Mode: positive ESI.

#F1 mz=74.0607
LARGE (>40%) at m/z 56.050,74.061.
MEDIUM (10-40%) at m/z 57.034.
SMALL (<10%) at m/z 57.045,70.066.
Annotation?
Tentative composition C3H8NO+. Estimated probability 0.89. Eluted at 56.4 min.
Peaks:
  m/z 74.061 precursor
  m/z 57.034 C3H5O+ (loss of NH3)
  m/z 56.050 C3H6N+ (loss of H2O)
Chance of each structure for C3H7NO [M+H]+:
  2-aminoprop-2-en-1-ol, C=C(N)CO: 15%
  N-Methylacetamide, CNC(C)=O: 11%
  Propanamide, CCC(N)=O: 9%
  3-aminoprop-2-en-1-ol, NC=CCO: 8%
  Aminoacetone, CC(=O)CN: 7%
  other: 50%

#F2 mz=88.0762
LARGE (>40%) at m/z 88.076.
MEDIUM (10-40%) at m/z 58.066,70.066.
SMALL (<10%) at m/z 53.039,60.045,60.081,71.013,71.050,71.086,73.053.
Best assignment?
C4H10NO+; most likely C4H9NO as [M+H]+. No structure assigned. Estimated probability 0.82. Eluted at 56.4 min.
Peaks:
  m/z 88.076 precursor
  m/z 71.050 C4H7O+ (loss of NH3)
  m/z 70.066 C4H8N+ (loss of H2O)
  m/z 60.081 C3H10N+ (loss of CO)
  m/z 60.045 C2H6NO+ (loss of C2H4)
  m/z 58.066 C3H8N+ (loss of CH2O)
  m/z 53.039 C4H5+ (loss of H2O + NH3)
Chance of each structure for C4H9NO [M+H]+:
  2-methylazetidin-2-ol, CC1(O)CCN1: 7%
  3-aminobut-3-en-2-ol, C=C(N)C(C)O: 5%
  1-imino-2-methylpropan-2-ol, CC(C)(O)C=N: 3%
  other: 85%

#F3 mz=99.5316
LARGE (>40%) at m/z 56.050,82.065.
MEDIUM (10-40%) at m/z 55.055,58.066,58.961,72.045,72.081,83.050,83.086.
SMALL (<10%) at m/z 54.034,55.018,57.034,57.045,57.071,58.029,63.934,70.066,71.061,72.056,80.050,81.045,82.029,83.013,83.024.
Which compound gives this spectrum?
No annotation. Eluted at 56.5 min.

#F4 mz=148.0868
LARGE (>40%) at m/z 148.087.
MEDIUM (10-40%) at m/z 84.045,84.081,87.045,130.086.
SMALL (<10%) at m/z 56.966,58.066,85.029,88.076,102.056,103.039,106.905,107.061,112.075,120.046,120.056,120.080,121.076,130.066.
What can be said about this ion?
Neutral losses: HCN to 121.076, C2H4 to 120.056. Fragments with one fitting formula: 121.076 C7H9N2+, 120.080 C8H10N+, 120.056 C6H6N3+, 107.061 C6H7N2+. Often a marker: 120.080 (phenylalanine immonium); isomers are possible. Eluted at 56.5 min.

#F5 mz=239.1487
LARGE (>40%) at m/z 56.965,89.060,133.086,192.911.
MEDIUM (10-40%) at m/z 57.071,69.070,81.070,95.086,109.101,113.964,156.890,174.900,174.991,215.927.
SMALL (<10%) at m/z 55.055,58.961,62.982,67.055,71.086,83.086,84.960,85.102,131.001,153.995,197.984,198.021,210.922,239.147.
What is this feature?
[M+H]+ of C10H22O6; best candidate, uncertain: pentaethylene glycol, OCCOCCOCCOCCOCCO. Estimated probability 0.62. Eluted at 56.5 min.
Peaks:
  m/z 239.147 precursor
  m/z 133.086 C6H13O3+ (loss of C4H10O3)
  m/z 109.101 C8H13+ (loss of C2H10O6)
  m/z 95.086 C7H11+ (loss of C3H12O6)
  m/z 89.060 C4H9O2+ (loss of C6H14O4)
  m/z 85.102 C6H13+ (loss of C4H10O6)
  m/z 83.086 C6H11+ (loss of C4H12O6)
  m/z 81.070 C6H9+ (loss of C4H14O6)
  m/z 71.086 C5H11+ (loss of C5H12O6)
  m/z 69.070 C5H9+ (loss of C5H14O6)
  m/z 67.055 C5H7+ (loss of C5H16O6)
  m/z 57.071 C4H9+ (loss of C6H14O6)
  m/z 55.055 C4H7+ (loss of C6H16O6)
Chance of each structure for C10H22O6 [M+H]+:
  pentaethylene glycol, OCCOCCOCCOCCOCCO: 62%
  other: 38%

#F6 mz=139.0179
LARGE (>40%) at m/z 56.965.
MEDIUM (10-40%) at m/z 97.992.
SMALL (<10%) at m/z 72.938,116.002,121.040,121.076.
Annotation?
Probably not a sample metabolite as such: calcium adduct ion, CaC4H7N2O+. Estimated probability 0.92. Eluted at 56.5 min.

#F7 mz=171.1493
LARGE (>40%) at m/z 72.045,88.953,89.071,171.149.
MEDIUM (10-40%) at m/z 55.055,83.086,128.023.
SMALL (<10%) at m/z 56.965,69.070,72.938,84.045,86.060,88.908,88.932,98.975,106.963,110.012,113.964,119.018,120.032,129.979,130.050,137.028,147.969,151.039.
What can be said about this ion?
[M+H]+ of C9H18N2O; best candidate, uncertain: 3-Cyclohexyl-1,1-dimethylurea, CN(C)C(=O)NC1CCCCC1. Estimated probability 0.56. Eluted at 56.5 min.
Peaks:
  m/z 171.149 precursor
  m/z 89.071 C3H9N2O+ (loss of C6H10)
  m/z 86.060 C4H8NO+ (loss of C5H11N)
  m/z 84.045 C4H6NO+ (loss of C5H13N)
  m/z 83.086 C6H11+ (loss of C3H8N2O)
  m/z 72.045 C3H6NO+ (loss of C6H13N)
  m/z 55.055 C4H7+ (loss of C5H12N2O)
Chance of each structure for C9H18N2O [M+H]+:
  3-Cyclohexyl-1,1-dimethylurea, CN(C)C(=O)NC1CCCCC1: 56%
  other: 44%

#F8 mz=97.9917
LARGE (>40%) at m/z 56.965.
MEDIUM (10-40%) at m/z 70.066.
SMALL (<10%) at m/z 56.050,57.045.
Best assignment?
Likely inorganic or metal-containing ion. Estimated probability 0.80. Eluted at 56.6 min.

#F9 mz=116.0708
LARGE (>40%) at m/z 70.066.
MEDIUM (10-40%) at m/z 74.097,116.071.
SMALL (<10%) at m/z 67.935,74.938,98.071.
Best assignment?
[M+H]+ of C5H9NO2; probably Proline, O=C(O)C1CCCN1 or a near isomer. Class: Carboxylic acids and derivatives. Estimated probability 0.81. Eluted at 56.6 min.
Peaks:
  m/z 116.071 precursor
  m/z 70.066 C4H8N+ (loss of CH2O2)
Chance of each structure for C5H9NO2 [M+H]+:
  Proline, O=C(O)C1CCCN1: 50%
  2-(prop-1-enylamino)acetic acid, CC=CNCC(=O)O: 3%
  other: 47%

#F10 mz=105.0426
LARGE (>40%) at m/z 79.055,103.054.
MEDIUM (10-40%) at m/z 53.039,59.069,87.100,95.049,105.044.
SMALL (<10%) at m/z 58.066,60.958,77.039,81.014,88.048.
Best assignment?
Unknown. Eluted at 56.6 min.

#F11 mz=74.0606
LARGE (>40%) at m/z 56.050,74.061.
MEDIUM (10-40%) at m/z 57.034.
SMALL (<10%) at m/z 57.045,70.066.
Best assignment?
Tentative composition C3H8NO+. Estimated probability 0.89. Eluted at 56.6 min.
Peaks:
  m/z 74.061 precursor
  m/z 57.034 C3H5O+ (loss of NH3)
  m/z 56.050 C3H6N+ (loss of H2O)
Chance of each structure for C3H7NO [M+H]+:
  2-aminoprop-2-en-1-ol, C=C(N)CO: 15%
  N-Methylacetamide, CNC(C)=O: 11%
  Propanamide, CCC(N)=O: 9%
  3-aminoprop-2-en-1-ol, NC=CCO: 8%
  Aminoacetone, CC(=O)CN: 7%
  other: 50%

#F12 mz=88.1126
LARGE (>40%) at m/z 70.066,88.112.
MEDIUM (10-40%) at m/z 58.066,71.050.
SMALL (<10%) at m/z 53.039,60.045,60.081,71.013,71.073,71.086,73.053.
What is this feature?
C5H14N+; most likely C5H13N as [M+H]+. No structure assigned. Eluted at 56.7 min.

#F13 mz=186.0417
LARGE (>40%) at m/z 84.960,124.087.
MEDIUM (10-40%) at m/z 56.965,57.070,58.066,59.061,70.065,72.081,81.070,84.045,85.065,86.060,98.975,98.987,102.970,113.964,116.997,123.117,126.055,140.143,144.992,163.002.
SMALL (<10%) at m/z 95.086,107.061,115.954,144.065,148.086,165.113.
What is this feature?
Fragments with one fitting formula: 107.061 C6H7N2+, 84.045 C4H6NO+, 81.070 C6H9+, 70.065 C4H8N+, 57.070 C4H9+. Often a marker: 84.045 (glutamate or glutamine fragment), 70.065 (proline immonium); isomers are possible. Eluted at 56.7 min.

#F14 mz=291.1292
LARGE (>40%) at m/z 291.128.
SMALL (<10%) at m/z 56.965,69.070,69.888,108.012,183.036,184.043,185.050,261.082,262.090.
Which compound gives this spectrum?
The ion is C20H20P+. Eluted at 56.7 min.

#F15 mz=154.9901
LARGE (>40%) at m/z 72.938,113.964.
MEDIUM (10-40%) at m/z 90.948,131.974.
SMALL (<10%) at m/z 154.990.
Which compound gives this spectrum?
Likely inorganic or metal-containing ion. Estimated probability 0.80. Eluted at 56.7 min.

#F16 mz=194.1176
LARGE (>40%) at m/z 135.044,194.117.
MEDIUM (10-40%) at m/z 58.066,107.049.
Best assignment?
[M]+ of C11H16NO2; best candidate, uncertain: (4-carboxyphenyl)methyl-trimethylazanium, C[N+](C)(C)Cc1ccc(C(=O)O)cc1. Estimated probability 0.58. Eluted at 56.7 min.
Peaks:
  m/z 194.117 precursor
  m/z 135.044 C8H7O2+ (loss of C3H9N)
  m/z 107.049 C7H7O+ (loss of C4H9NO)
  m/z 58.066 C3H8N+ (loss of C8H8O2)
Chance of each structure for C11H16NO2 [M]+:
  (4-carboxyphenyl)methyl-trimethylazanium, C[N+](C)(C)Cc1ccc(C(=O)O)cc1: 58%
  (3-carboxyphenyl)methyl-trimethylazanium, C[N+](C)(C)Cc1cccc(C(=O)O)c1: 6%
  other: 36%

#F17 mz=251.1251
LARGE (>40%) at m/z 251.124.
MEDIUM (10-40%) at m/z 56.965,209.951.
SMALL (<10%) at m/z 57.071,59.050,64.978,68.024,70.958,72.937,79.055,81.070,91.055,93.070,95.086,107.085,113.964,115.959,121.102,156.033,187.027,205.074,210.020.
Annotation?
C12H20NaO4+; most likely C12H20O4 as [M+Na]+. No structure assigned. Eluted at 56.7 min.

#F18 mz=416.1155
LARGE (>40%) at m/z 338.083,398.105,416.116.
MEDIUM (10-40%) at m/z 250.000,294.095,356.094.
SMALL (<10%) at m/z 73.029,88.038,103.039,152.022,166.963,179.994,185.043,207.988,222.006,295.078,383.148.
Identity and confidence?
C15H23NNaO11+; most likely C15H23NO11 as [M+Na]+. No structure assigned. Estimated probability 0.74. Eluted at 56.8 min.
Peaks:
  m/z 416.116 precursor
  m/z 398.105 C15H21NNaO10+ (loss of H2O)
  m/z 294.095 C12H17NNaO6+ (loss of C3H6O5)
  m/z 185.043 C6H10NaO5+
  m/z 103.039 C4H7O3+
  m/z 88.038 C3H6NO2+
  m/z 73.029 C3H5O2+
Chance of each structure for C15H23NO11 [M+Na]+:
  CC(=O)NC1C(O)CC(O)(C(=O)O)OC1C(OC(C)=O)C(O)COC(C)=O: 13%
  CC(=O)NC1C(O)CC(O)(C(=O)O)OC1C(O)C(COC(C)=O)OC(C)=O: 8%
  CC(=O)NC(C(O)CC(=O)C(=O)O)C(O)C(OC(C)=O)C(O)COC(C)=O: 4%
  CC(=O)NC1C(OC(C)=O)CC(O)(C(=O)O)OC1C(O)C(O)COC(C)=O (in silico): 3%
  other: 72%

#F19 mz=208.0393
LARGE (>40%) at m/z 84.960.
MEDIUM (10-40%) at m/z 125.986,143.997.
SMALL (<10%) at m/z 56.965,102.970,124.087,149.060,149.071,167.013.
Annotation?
Likely inorganic or metal-containing ion. Estimated probability 0.80. Eluted at 56.8 min.

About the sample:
Mass spectrometer: Q Exactive Plus
Study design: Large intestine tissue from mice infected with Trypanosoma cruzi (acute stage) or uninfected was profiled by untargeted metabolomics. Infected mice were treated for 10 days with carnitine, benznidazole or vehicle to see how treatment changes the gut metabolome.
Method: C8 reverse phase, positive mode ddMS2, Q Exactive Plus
Run type: blank
Project: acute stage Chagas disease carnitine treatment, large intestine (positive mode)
